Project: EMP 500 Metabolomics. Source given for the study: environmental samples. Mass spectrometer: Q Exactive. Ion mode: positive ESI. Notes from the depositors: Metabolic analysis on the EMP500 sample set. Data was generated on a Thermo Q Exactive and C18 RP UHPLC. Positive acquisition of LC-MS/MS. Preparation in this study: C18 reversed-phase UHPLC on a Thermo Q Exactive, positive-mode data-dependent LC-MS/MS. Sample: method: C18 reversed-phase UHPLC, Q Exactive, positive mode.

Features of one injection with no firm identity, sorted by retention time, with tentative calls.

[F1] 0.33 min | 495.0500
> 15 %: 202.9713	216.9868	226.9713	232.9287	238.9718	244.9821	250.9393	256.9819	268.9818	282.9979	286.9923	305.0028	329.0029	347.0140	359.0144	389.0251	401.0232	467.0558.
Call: Neutral losses: CO to 467.0558.

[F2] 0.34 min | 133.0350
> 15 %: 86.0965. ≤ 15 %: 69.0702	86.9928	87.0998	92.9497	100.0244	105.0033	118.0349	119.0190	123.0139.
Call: Neutral losses: C2H4 to 105.0033.

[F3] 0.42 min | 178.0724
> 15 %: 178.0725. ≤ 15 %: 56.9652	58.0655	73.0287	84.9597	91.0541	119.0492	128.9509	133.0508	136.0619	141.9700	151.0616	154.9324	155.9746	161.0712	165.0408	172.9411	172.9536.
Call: Best ion formula, uncertain: C7H8N5O+.

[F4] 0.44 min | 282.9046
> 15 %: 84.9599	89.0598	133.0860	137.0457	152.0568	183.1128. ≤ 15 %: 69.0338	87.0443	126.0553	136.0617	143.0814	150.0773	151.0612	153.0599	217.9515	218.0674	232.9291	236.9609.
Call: Not annotated.

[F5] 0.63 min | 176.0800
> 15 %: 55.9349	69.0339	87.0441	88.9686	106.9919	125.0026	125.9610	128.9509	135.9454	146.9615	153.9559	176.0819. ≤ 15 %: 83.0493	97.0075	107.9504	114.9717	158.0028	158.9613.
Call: By mass alone: 69.0339 C4H5O+.

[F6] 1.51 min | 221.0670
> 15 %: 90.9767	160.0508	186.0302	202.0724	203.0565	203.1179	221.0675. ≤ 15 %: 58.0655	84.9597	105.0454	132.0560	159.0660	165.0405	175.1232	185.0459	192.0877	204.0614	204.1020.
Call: Neutral losses: H2O to 203.0565, H2O + NH3 to 186.0302.

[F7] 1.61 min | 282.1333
> 15 %: 190.0864 [C11H12NO2+ (loss of C3H8O3)]	232.0970 [C13H14NO3+ (loss of CH6O2)]	250.1074 [C13H16NO4+ (loss of CH4O)]	282.1334 [precursor]. ≤ 15 %: 130.0653 [C9H8N+ (loss of C5H12O5)]	158.0601	175.0627	191.0896	204.1022 [C12H14NO2+ (loss of C2H6O3)]	233.1009	251.1109.
Call: Best ion formula, uncertain: C14H20NO5+.

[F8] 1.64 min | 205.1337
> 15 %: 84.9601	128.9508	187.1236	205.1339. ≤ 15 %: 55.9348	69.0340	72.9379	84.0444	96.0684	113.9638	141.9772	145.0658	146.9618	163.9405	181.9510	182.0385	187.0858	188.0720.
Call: Neutral losses: H2O to 187.1236. By mass alone: 84.0444 C4H6NO+, 69.0340 C4H5O+. Possible markers: 84.0444 (glutamate or glutamine fragment).

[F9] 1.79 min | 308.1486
> 15 %: 216.1023 [C13H14NO2+ (loss of C3H8O3)]	276.1228 [C15H18NO4+ (loss of CH4O)]	308.1487 [precursor]. ≤ 15 %: 217.1059	258.1125	277.1267.
Call: Best ion formula, uncertain: C16H22NO5+.
Structure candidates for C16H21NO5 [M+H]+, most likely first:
- 14% COC1CC(NC(C)=O)C2OC(c3ccccc3)OCC2O1
- 5% COC1OC2COC(c3ccccc3)OC2CC1NC(C)=O
- 81% other

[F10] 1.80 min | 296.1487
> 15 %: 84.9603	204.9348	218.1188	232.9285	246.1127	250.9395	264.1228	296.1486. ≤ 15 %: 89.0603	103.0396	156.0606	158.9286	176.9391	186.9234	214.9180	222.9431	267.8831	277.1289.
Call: The ion is C15H22NO5+. This scan alone may not settle the call. Much of the strong signal is not assigned to this ion.

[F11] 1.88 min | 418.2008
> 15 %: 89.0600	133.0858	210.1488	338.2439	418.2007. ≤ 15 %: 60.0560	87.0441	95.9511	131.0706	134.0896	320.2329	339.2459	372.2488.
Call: Neutral losses: SO3 to 338.2439. By mass alone: 89.0600 C4H9O2+, 87.0441 C4H7O2+. Possible markers: 89.0600 (polyethylene glycol unit). Formula candidates: C18H32N3O6S+, score 0.18.

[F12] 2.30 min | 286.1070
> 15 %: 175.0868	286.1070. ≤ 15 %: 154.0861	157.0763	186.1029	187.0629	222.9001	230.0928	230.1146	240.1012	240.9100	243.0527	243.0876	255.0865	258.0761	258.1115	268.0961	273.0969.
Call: Neutral losses: H2O to 268.0961, CO to 258.1115, C2H4 to 258.0761. By mass alone: 157.0763 C10H9N2+. Formula candidates: C11H17ClN5O2+, score 0.08.

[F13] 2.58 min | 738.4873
> 15 %: 87.0443 [C4H7O2+]	89.0597 [C4H9O2+]	133.0860 [C6H13O3+]	177.1124 [C8H17O4+]. ≤ 15 %: 59.0497 [C3H7O+]	103.0756 [C5H11O2+]	107.0709 [C4H11O3+]	131.0700 [C6H11O3+]	131.0853 [C10H11+]	147.1022 [C7H15O3+]	163.8004	199.9861	222.1455	263.9575	344.0834 [C10H18NO12+]	358.0694	534.6354	614.2870.
Call: Likely formula C33H68O16 ([M+NH4]+, ion C33H72NO16+).
Structure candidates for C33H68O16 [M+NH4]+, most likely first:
- 20% CCCOCCOCCOCCOCCOCCOCCOCCOCCOCCOCCOCCOCCOCCOCCOCCO
- 80% other

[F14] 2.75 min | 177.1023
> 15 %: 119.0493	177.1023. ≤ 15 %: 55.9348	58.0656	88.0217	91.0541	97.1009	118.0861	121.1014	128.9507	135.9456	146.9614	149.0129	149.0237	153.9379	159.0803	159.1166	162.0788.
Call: Likely formula C10H12N2O ([M+H]+, ion C10H13N2O+).

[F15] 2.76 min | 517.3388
> 15 %: 86.0965 [C5H12N+]	89.0598	114.1278 [C7H16N+]	158.1178 [C8H16NO2+]	517.3393 [precursor]. ≤ 15 %: 72.0812	87.0441 [C4H7O2+]	103.0392 [C4H7O3+]	115.1310	130.1229 [C7H16NO+]	133.0860	202.1234	249.1609	261.1595 [C15H21N2O2+]	269.1862	414.2386 [C23H32N3O4+ (loss of C5H13NO)]	456.2873 [C26H38N3O4+ (loss of C2H7NO)].
Call: Likely formula C28H44N4O5 ([M+H]+, ion C28H45N4O5+).

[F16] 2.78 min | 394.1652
> 15 %: 394.1652 [precursor]. ≤ 15 %: 121.0648 [C8H9O+]	135.0441 [C8H7O2+]	225.0786 [C14H11NO2+•]	240.1019 [C15H14NO2+ (loss of C8H10O3)]	258.1122 [C15H16NO3+ (loss of C8H8O2)]	268.0964 [C16H14NO3+ (loss of C7H10O2)]	286.1070 [C16H16NO4+ (loss of C7H8O)]	322.1072 [C19H16NO4+ (loss of C4H8O)]	332.1277 [C21H18NO3+ (loss of C2H6O2)]	334.1428 [C21H20NO3+ (loss of C2H4O2)]	346.1441 [C22H20NO3+ (loss of CH4O2)]	348.1223 [C21H18NO4+ (loss of C2H6O)]	348.1602 [C22H22NO3+ (loss of CH2O2)]	358.1441 [C23H20NO3+ (loss of 2 H2O)]	361.1308 [C22H19NO4+•]	376.1546 [C23H22NO4+ (loss of H2O)]	377.1581.
Call: [M+H]+ of C23H23NO5; a weak lead is COc1ccc(C2(O)c3ccc4[nH]c(C)c(OC)c(=O)c4c3C3CCC2O3)cc1 or something close to it.
Structure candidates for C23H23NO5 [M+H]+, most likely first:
- 22% COc1ccc(C2(O)c3ccc4[nH]c(C)c(OC)c(=O)c4c3C3CCC2O3)cc1
- 7% COc1ccccc1C1(O)c2ccc3[nH]c(C)c(OC)c(=O)c3c2C2CCC1O2
- 5% COc1cccc(C2(O)c3ccc4[nH]c(C)c(OC)c(=O)c4c3C3CCC2O3)c1
- 66% other

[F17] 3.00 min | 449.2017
> 15 %: 69.0338 [C4H5O+]	87.0442 [C4H7O2+]	155.0705 [C8H11O3+]. ≤ 15 %: 59.0145	59.0496 [C3H7O+]	89.0597 [C4H9O2+]	105.0548	133.0860 [C6H13O3+ from *C(C)OC(=O)CC(C)O]	168.2130	173.0811 [C8H13O4+]	191.0903	224.1101	432.2575.
Call: Likely CC(O)CC(=O)OC(C)CC(=O)OC(C)CC(=O)OC(C)CC(=O)OC(C)CC(=O)O (C20H32O11, [M+H]+).
Structure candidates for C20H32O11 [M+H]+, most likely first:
- 76% CC(O)CC(=O)OC(C)CC(=O)OC(C)CC(=O)OC(C)CC(=O)OC(C)CC(=O)O
- 24% other

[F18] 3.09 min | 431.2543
> 15 %: 141.0295 [C5H5N2O3+]	291.2315 [C19H31O2+ (loss of C5H4N2O3)]. ≤ 15 %: 95.0854 [C7H11+]	109.1017 [C8H13+]	119.0856 [C9H11+]	125.0350 [C5H5N2O2+]	133.1009 [C10H13+]	135.1171 [C10H15+]	175.1484 [C13H19+]	177.1276 [C12H17O+]	189.1642 [C14H21+]	191.0819 [C10H11N2O2+]	205.1591 [C14H21O+]	273.2204 [C19H29O+ (loss of C5H6N2O4)]	292.2348	413.2425 [C24H33N2O4+ (loss of H2O)]	414.0633	431.2505 [precursor].
Call: Best ion formula, uncertain: C24H35N2O5+. This scan alone may not settle the call.

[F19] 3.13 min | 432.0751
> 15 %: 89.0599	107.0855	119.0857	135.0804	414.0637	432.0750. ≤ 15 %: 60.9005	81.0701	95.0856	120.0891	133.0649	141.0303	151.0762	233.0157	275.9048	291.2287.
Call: Neutral losses: H2O to 414.0637. By mass alone: 151.0762 C9H11O2+, 119.0857 C9H11+, 107.0855 C8H11+, 95.0856 C7H11+, 89.0599 C4H9O2+, 81.0701 C6H9+. Possible markers: 89.0599 (polyethylene glycol unit). Formula candidates: C23H15ClN3O4+, score 0.23.

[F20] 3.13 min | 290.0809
> 15 %: 290.0801 [precursor]. ≤ 15 %: 69.0704	99.0434	121.0285 [C7H5O2+ (loss of C11H7NO)]	161.0148	168.0446 [C11H6NO+ (loss of C7H6O2)]	177.0194	184.9870	206.0968 [C15H12N+ (loss of C3O3)]	233.0821	234.0910 [C16H12NO+ (loss of C2O2)]	244.0738	245.1059	256.9070	262.0863 [C17H12NO2+ (loss of CO)]	271.0854	272.0684	272.0907.
Call: Likely formula C18H11NO3 ([M+H]+, ion C18H12NO3+). This scan alone may not settle the call.
Structure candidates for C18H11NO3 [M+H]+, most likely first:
- 18% O=C1C(=O)c2c([nH]c3ccccc23)C1=Cc1ccc(O)cc1
- 3% 6-hydroxy-4-(1H-indol-3-yl)naphthalene-1,2-dione, O=C1C=C(c2c[nH]c3ccccc23)c2cc(O)ccc2C1=O
- 79% other

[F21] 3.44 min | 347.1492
> 15 %: 113.0597 [C6H9O2+]	151.0754 [C9H11O2+ (loss of C10H12O4)]	167.0704 [C9H11O3+ (loss of C10H12O3)]	193.0860 [C11H13O3+ (loss of C8H10O3)]. ≤ 15 %: 80.9481	81.0700 [C6H9+]	95.0854	109.1011	123.1169 [C9H15+]	162.0676 [C10H10O2+•]	168.0742.
Call: Tentatively Catechin Tetramethylether, COc1cc(OC)c2c(c1)OC(c1ccc(OC)c(OC)c1)C(O)C2 (C19H22O6, [M+H]+).
Structure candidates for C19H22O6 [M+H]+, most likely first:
- 55% Catechin Tetramethylether, COc1cc(OC)c2c(c1)OC(c1ccc(OC)c(OC)c1)C(O)C2
- 45% other

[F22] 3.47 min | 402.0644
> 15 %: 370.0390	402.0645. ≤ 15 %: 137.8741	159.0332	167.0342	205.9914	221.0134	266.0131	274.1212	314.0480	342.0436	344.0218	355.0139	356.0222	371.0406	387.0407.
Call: Neutral losses: CH4O to 370.0390, C2H6O to 356.0222, C2H4O2 to 342.0436. Formula candidates: C19H16NO7S+, score 0.55. If C19H16NO7S+: assigned ions: 370.0390 C18H12NO6S+, 356.0222 C17H10NO6S+, 344.0218 C16H10NO6S+, 342.0436 C17H12NO5S+, 314.0480 C16H12NO4S+, 266.0131 C11H8NO5S+, 167.0342 C8H7O4+.

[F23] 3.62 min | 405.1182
> 15 %: 342.0765	343.0833 [C18H15O7+ (loss of C2H6O2)]	345.0974 [C18H17O7+ (loss of C2H4O2)]	373.0908 [C19H17O8+ (loss of CH4O)]	405.1188 [precursor]. ≤ 15 %: 59.0611	80.9483	167.0344 [C8H7O4+]	193.0503 [C10H9O4+]	287.0564 [C15H11O6+ (loss of C5H10O3)]	299.0552 [C16H11O6+ (loss of C4H10O3)]	302.0807 [C16H14O6+•]	315.0507 [C16H11O7+ (loss of C4H10O2)]	317.1037 [C17H17O6+ (loss of C3H4O3)]	327.0510 [C17H11O7+ (loss of C3H10O2)]	346.1024	359.0785 [C18H15O8+ (loss of C2H6O)]	374.0945.
Call: Best ion formula, uncertain: C20H21O9+.

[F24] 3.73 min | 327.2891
> 15 %: 57.0703 [C4H9+]	67.0546 [C5H7+]	71.0494 [C4H7O+]	81.0701 [C6H9+]	83.0856 [C6H11+]	89.0597	93.0699 [C7H9+]	95.0855 [C7H11+]	98.9842	107.0856 [C8H11+]	109.1014 [C8H13+]	121.1015 [C9H13+]	127.1119 [C8H15O+]	133.1012 [C10H13+ (loss of C10H26O3)]	147.1172 [C11H15+ (loss of C9H24O3)]	149.1326 [C11H17+ (loss of C9H22O3)]	273.2570 [C20H33+ (loss of 3 H2O)]	291.2673 [C20H35O+ (loss of 2 H2O)].
Call: Likely formula C20H38O3 ([M+H]+, ion C20H39O3+).

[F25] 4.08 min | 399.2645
> 15 %: 125.0346 [C5H5N2O2+]	135.0803 [C9H11O+]	193.0973 [C10H13N2O2+]	399.2645 [precursor]. ≤ 15 %: 107.0857 [C8H11+]	119.0854 [C9H11+]	121.1012 [C9H13+]	135.1167 [C10H15+]	139.0503 [C6H7N2O2+]	159.1171 [C12H15+]	161.1325 [C12H17+]	163.1119 [C11H15O+]	167.0819 [C8H11N2O2+]	173.1326 [C13H17+]	177.1278 [C12H17O+]	195.1135 [C10H15N2O2+]	201.1637 [C15H21+ (loss of C9H14N2O3)]	205.1598 [C14H21O+ (loss of C10H14N2O2)].
Call: Best ion formula, uncertain: C24H35N2O3+.
Structure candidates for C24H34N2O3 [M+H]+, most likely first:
- 6% CC(C=CC1=C(C)CCCC1(C)C)=CC=CC(C)=CC=NC(CC(N)=O)C(=O)O
- 5% CC(C)C1=CC23CCC4C(C)(C(N)=O)CCCC4(C)C2CC1C1C(=O)NC(=O)C13
- 89% other
